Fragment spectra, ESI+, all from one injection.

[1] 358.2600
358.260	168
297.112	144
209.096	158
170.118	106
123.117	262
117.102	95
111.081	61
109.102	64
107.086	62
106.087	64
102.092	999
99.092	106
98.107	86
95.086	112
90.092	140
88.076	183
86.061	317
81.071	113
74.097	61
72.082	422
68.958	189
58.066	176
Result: Tentative formulas, best first: C19H36NO5+, score 0.54. The first would be C19H35NO5 as [M+H]+. Under C19H36NO5+: peaks explained: 170.118 C9H16NO2+, 123.117 C9H15+, 111.081 C7H11O+, 109.102 C8H13+, 107.086 C8H11+, 106.087 C4H12NO2+, 102.092 C5H12NO+, 95.086 C7H11+, 90.092 C4H12NO+, 88.076 C4H10NO+, 86.061 C4H8NO+, 81.071 C6H9+, 74.097 C4H12N+, 72.082 C4H10N+, 58.066 C3H8N+. Retention time: 3.2 min.

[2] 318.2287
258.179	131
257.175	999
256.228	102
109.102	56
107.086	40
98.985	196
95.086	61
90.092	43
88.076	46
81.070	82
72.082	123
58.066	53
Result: Tentative formulas, best first: C16H32NO5+, score 0.67. Under C16H32NO5+: main product ions: 257.175 C14H25O4+, 256.228 C15H30NO2+, 109.102 C8H13+, 107.086 C8H11+, 95.086 C7H11+, 90.092 C4H12NO+, 88.076 C4H10NO+, 81.070 C6H9+, 72.082 C4H10N+, 58.066 C3H8N+. Retention time: 3.2 min.

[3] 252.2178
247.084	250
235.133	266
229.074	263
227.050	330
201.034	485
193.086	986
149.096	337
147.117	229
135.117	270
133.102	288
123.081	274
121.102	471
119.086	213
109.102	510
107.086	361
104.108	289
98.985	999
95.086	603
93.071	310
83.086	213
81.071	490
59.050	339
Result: Low-mass fragments fit 104.108 C5H14NO+. Commonly read as 104.108 (choline), though other structures fit. Retention time: 3.2 min.

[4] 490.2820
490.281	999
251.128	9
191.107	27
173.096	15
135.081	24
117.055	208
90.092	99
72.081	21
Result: Low-mass fragments fit 117.055 C5H9O3+, 90.092 C4H12NO+, 72.081 C4H10N+. Tentative formulas, best first: C27H40NO7+, score 0.37. Retention time: 3.3 min.

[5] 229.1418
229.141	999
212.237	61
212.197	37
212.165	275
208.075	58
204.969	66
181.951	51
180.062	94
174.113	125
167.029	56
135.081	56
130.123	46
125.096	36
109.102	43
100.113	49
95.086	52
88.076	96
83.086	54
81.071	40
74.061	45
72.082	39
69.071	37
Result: Low-mass fragments fit 100.113 C6H14N+, 72.082 C4H10N+. Retention time: 3.3 min.

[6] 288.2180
270.244	335
270.185	97
265.932	99
265.103	94
243.159	217
227.164	366
213.092	102
160.977	95
125.096	109	C8H13O+
125.000	97
123.117	87	C9H15+
121.102	92	C9H13+
109.102	109	C8H13+
107.086	77	C8H11+
98.985	101
97.102	115	C7H13+
95.086	157	C7H11+
90.092	344
85.066	82	C5H9O+
81.071	156	C6H9+
72.082	999
58.066	118
Result: Tentative composition C15H30NO4+. Retention time: 3.3 min.

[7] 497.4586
417.176	66
401.158	65
400.168	65
399.166	149
361.150	90
343.140	50
215.128	51	C11H19O4+
173.097	254
147.066	562	C6H11O4+
135.081	70	C9H11O+
129.055	655	C6H9O3+
113.133	61	C8H17+
111.045	347	C6H7O2+
101.060	454	C5H9O2+
99.117	172	C7H15+
86.105	41
85.102	805	C6H13+
83.050	46	C5H7O+
72.082	46
71.086	999	C5H11+
69.089	56
57.071	731	C4H9+
Result: Tentative composition C31H61O4+. Likely class: Fatty Acyls. This scan alone may not settle the call. Retention time: 3.3 min.

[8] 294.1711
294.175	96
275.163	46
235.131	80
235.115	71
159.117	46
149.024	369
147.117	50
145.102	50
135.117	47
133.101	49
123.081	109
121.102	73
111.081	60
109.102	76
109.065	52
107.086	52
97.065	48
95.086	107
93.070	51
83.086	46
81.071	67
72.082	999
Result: Tentative formulas, best first: C16H24NO4+, score 0.65. Under C16H24NO4+: main product ions: 159.117 C12H15+, 149.024 C8H5O3+, 147.117 C11H15+, 145.102 C11H13+, 135.117 C10H15+, 133.101 C10H13+, 123.081 C8H11O+, 121.102 C9H13+, 111.081 C7H11O+, 109.102 C8H13+, 109.065 C7H9O+, 107.086 C8H11+, 97.065 C6H9O+, 95.086 C7H11+, 93.070 C7H9+, 83.086 C6H11+, 81.071 C6H9+, 72.082 C4H10N+. Retention time: 3.3 min.

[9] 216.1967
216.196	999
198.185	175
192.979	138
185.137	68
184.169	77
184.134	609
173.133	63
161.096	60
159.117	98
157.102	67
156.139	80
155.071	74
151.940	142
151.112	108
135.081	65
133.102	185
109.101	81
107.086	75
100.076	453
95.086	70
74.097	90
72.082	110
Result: Tentative composition C12H26NO2+. This scan alone may not settle the call. Retention time: 3.3 min.

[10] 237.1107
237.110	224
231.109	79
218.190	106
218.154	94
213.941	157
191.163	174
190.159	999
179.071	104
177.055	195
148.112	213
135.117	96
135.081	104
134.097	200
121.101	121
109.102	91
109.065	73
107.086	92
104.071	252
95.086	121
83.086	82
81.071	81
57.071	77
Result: Tentative composition C11H18NaO4+. The call may need more than this one scan. Retention time: 3.3 min.

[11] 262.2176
262.217	999	precursor
245.210	86
245.154	80
244.206	494	C17H26N+ (loss of H2O)
217.158	91
201.112	65
200.202	86
149.024	89
147.117	70	C11H15+
133.102	98	C10H13+
131.086	61	C10H11+
121.102	106	C9H13+
120.081	74	C8H10N+
119.085	88	C9H11+
109.102	75	C8H13+
109.065	76	C7H9O+
105.071	63	C8H9+
95.086	95	C7H11+
93.071	76	C7H9+
81.071	116	C6H9+
72.082	70	C4H10N+
69.071	66	C5H9+
Result: Tentative composition C17H28NO+. This scan alone may not settle the call. Retention time: 3.3 min.

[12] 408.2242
259.118	50
235.055	82
223.096	45
191.092	253	C8H15O5+
173.081	450	C8H13O4+
155.071	849	C8H11O3+
149.019	110
127.087	112
105.055	272	C4H9O3+
98.105	46
87.045	340	C4H7O2+
72.082	107
69.034	999	C4H5O+
68.971	103
68.967	65
Result: Likely formula C18H30O9 ([M+NH4]+, ion C18H34NO9+). Likely class: Carboxylic acids and derivatives. This scan alone may not settle the call. Retention time: 3.3 min.
Ranked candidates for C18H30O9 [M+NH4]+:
CCOC(=O)CC(C)OC(=O)CC(C)OC(=O)CC(C)OC(=O)CC(C)O (in silico): 0.17
not listed: 0.83

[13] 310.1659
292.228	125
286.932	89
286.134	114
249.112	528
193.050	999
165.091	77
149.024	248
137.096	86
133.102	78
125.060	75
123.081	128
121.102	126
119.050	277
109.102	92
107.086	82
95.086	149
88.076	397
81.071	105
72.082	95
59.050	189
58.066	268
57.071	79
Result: Tentative formulas, best first: C16H24NO5+, score 0.76. Under C16H24NO5+: peaks explained: 249.112 C14H17O4+, 193.050 C10H9O4+, 149.024 C8H5O3+, 137.096 C9H13O+, 133.102 C10H13+, 125.060 C7H9O2+, 123.081 C8H11O+, 121.102 C9H13+, 119.050 C8H7O+, 109.102 C8H13+, 107.086 C8H11+, 95.086 C7H11+, 88.076 C4H10NO+, 81.071 C6H9+, 72.082 C4H10N+, 59.050 C3H7O+, 58.066 C3H8N+, 57.071 C4H9+. Retention time: 3.3 min.

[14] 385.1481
385.148	959	precursor
340.259	128
299.111	805	C12H20NaO7+ (loss of C4H6O2)
281.100	912	C12H18NaO6+
213.074	999	C8H14NaO5+
202.108	121
195.063	712	C8H12NaO4+
123.117	163	C9H15+
121.102	73	C9H13+
109.102	122	C8H13+
109.065	68	C7H9O+
102.092	71
95.086	134	C7H11+
90.092	192
89.060	123	C4H9O2+
88.076	148
86.061	123
81.071	117	C6H9+
74.097	114
72.082	858
58.066	122
57.071	67	C4H9+
Result: [M+Na]+ of C16H26O9, probably CC(O)CC(=O)OC(C)CC(=O)OC(C)CC(=O)OC(C)CC(=O)O. Likely class: Carboxylic acids and derivatives. This scan alone may not settle the call. Retention time: 3.3 min.
Ranked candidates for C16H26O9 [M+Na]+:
CC(O)CC(=O)OC(C)CC(=O)OC(C)CC(=O)OC(C)CC(=O)O: 0.71
not listed: 0.29

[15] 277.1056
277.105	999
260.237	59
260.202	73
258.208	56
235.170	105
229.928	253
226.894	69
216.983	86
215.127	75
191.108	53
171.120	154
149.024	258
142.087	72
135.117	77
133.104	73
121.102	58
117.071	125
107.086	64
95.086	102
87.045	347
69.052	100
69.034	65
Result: Low-mass fragments fit 135.117 C10H15+, 121.102 C9H13+, 117.071 C9H9+, 107.086 C8H11+, 95.086 C7H11+, 87.045 C4H7O2+, 69.034 C4H5O+. Retention time: 3.3 min.

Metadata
Sample origin: Mus musculus
Instrument: Q Exactive Plus
Strain: Neuro-2a
Treatment: imidacloprid
Material: cells
Title: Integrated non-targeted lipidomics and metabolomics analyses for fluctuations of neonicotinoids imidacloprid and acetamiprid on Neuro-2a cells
